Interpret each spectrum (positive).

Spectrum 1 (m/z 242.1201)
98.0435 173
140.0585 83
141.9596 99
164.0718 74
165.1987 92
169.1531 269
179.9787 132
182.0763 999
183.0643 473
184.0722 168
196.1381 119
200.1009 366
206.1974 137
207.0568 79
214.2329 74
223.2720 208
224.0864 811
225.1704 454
Tentative composition C12H20NO2S+. Some main peaks are unassigned, so the spectrum may be mixed. tR 29.7 min.

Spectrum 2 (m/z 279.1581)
149.0231 999 C8H5O3+
279.1559 38 precursor
C16H23O4+; most likely C16H22O4 as [M+H]+. No structure assigned. Class: Benzene and substituted derivatives. This scan alone may not settle the call. Estimated probability 0.73. tR 29.3 min.
Ranked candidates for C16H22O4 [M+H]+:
  Dibutyl phthalate, CCCCOC(=O)c1ccccc1C(=O)OCCCC, p=27%
  Diisobutyl phthalate, CC(C)COC(=O)c1ccccc1C(=O)OCC(C)C, p=6%
  Octyl hydrogen phthalate, CCCCCCCCOC(=O)c1ccccc1C(=O)O, p=5%
  other, p=62%

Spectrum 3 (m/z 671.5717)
147.1166 44 C11H15+
161.1320 45 C12H17+
303.2289 959 C18H32NaO2+
369.3511 141 C27H45+
671.5730 999 precursor
Tentatively the lipid CE 18:2 (C45H76O2, [M+Na]+). Estimated probability 0.58. tR 28.3 min.

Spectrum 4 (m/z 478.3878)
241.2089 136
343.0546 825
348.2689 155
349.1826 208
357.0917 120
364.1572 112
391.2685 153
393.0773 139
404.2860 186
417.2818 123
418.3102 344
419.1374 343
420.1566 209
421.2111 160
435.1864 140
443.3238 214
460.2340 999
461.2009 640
Tentative composition C29H52NO4+. This scan alone may not settle the call. Some main peaks are unassigned, so the spectrum may be mixed. tR 29.2 min.

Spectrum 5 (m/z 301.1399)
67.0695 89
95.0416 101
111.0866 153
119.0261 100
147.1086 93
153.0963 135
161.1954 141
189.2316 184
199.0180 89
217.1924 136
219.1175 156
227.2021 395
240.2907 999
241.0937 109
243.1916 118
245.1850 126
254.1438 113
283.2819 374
The ion is C16H22NaO4+. Another ion of the same compound would help confirm this. tR 29.1 min.

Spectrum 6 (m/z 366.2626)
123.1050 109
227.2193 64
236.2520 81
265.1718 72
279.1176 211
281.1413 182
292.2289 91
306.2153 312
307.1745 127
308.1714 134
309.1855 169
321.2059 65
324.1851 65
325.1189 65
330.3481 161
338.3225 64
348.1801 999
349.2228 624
Tentative composition C21H36NO4+. This scan alone may not settle the call. Some main peaks are unassigned, so the spectrum may be mixed. tR 29.7 min.

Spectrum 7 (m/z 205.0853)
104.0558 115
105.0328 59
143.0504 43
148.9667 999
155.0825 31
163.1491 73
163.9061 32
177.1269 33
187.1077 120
Tentative composition C12H13O3+. This scan alone may not settle the call. Some main peaks are unassigned, so the spectrum may be mixed. tR 29.8 min.

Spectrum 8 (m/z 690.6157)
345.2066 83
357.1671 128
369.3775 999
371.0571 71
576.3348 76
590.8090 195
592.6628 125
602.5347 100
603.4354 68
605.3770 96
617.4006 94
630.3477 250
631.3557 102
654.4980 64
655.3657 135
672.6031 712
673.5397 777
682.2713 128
Tentative composition C47H80NO2+. This scan alone may not settle the call. Some main peaks are unassigned, so the spectrum may be mixed. tR 28.2 min.

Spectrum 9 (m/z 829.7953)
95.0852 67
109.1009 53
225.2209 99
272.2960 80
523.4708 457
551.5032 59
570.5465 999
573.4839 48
By mass alone: 109.1009 C8H13+, 95.0852 C7H11+. No confident formula. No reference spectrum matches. tR 28.1 min.

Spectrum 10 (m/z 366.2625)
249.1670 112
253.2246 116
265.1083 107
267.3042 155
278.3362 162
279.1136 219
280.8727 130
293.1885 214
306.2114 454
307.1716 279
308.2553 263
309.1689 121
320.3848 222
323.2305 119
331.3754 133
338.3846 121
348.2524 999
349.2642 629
Tentative composition C21H36NO4+. tR 30.2 min.

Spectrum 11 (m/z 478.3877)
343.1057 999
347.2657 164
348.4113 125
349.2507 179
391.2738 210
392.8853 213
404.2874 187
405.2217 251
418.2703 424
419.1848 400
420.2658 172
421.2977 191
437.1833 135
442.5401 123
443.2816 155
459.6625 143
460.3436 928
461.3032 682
Tentative composition C29H52NO4+. This scan alone may not settle the call. Some main peaks are unassigned, so the spectrum may be mixed. tR 30.5 min.

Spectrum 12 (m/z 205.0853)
104.0527 78
105.1085 109
121.0850 39
147.1883 72
149.0955 999 C10H13O+ (C2O2 lost)
Tentative composition C12H13O3+. Estimated probability 0.79. tR 29.2 min.
Ranked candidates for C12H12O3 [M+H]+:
  4-ethyl-7-methoxycoumarin, CCc1cc(=O)oc2cc(OC)ccc12, p=34%
  other, p=66%

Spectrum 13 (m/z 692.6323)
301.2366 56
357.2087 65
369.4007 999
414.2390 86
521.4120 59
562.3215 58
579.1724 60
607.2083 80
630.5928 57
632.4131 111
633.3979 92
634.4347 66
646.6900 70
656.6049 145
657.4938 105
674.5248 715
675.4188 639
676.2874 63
Tentative composition C47H82NO2+. This scan alone may not settle the call. Some main peaks are unassigned, so the spectrum may be mixed. tR 28.5 min.

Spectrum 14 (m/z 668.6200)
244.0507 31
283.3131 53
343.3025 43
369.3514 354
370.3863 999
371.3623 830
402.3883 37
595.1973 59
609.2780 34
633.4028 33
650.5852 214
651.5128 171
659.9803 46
Tentative composition C41H82NO5+. This scan alone may not settle the call. tR 28.3 min.

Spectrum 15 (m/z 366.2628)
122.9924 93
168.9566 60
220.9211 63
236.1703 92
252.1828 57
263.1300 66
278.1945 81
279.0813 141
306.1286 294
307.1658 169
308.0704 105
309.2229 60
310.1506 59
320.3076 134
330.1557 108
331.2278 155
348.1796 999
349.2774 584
Tentative composition C21H36NO4+. Some main peaks are unassigned, so the spectrum may be mixed. tR 28.8 min.

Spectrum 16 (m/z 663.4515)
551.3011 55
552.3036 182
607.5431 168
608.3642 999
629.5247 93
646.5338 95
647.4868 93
The ion is C42H64O4P+. This scan alone may not settle the call. Some main peaks are unassigned, so the spectrum may be mixed. tR 30.2 min.

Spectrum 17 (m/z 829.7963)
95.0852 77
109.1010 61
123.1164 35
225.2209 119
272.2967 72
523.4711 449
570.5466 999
By mass alone: 109.1010 C8H13+, 95.0852 C7H11+. No confident formula. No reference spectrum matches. tR 28.7 min.

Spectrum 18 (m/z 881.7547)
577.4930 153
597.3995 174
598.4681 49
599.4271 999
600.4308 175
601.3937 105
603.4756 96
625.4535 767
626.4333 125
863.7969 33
The ion is C55H102NaO6+. This scan alone may not settle the call. tR 28.2 min.

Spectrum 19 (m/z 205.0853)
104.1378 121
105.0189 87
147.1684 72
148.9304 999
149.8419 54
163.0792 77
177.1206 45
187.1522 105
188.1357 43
The ion is C12H13O3+. This scan alone may not settle the call. Some main peaks are unassigned, so the spectrum may be mixed. tR 28.7 min.

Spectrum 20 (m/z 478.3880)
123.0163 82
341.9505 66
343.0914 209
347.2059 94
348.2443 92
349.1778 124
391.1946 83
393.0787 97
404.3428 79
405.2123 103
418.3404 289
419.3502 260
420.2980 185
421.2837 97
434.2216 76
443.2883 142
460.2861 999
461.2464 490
Tentative composition C29H52NO4+. Some main peaks are unassigned, so the spectrum may be mixed. tR 28.5 min.

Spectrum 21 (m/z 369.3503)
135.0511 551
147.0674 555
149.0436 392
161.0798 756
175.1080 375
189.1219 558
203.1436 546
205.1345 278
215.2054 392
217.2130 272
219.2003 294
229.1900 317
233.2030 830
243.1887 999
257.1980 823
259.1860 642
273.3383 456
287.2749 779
The ion is C27H45+. This scan alone may not settle the call. Some main peaks are unassigned, so the spectrum may be mixed. tR 29.2 min.

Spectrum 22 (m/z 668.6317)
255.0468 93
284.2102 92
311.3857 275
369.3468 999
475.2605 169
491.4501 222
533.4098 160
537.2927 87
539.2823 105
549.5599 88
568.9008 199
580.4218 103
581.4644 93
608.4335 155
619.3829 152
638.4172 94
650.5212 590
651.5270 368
Tentative composition C45H82NO2+. Some main peaks are unassigned, so the spectrum may be mixed. tR 29.0 min.

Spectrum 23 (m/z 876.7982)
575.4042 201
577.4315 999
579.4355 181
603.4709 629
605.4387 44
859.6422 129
The ion is C55H106NO6+. This scan alone may not settle the call. Some main peaks are unassigned, so the spectrum may be mixed. tR 28.2 min.

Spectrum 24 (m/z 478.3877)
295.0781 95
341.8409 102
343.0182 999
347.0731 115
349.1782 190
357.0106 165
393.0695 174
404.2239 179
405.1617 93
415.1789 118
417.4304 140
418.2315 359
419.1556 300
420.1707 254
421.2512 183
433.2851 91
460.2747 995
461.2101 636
Tentative composition C29H52NO4+. Some main peaks are unassigned, so the spectrum may be mixed. tR 29.6 min.

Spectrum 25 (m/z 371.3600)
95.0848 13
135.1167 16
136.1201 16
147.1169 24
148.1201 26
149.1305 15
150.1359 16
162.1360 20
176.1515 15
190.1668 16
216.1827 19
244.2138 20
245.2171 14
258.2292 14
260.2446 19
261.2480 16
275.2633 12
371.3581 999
By mass alone: 147.1169 C11H15+, 135.1167 C10H15+. No confident formula. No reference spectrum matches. tR 28.4 min.

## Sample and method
Acquired on: LTQ Velos ETD
Run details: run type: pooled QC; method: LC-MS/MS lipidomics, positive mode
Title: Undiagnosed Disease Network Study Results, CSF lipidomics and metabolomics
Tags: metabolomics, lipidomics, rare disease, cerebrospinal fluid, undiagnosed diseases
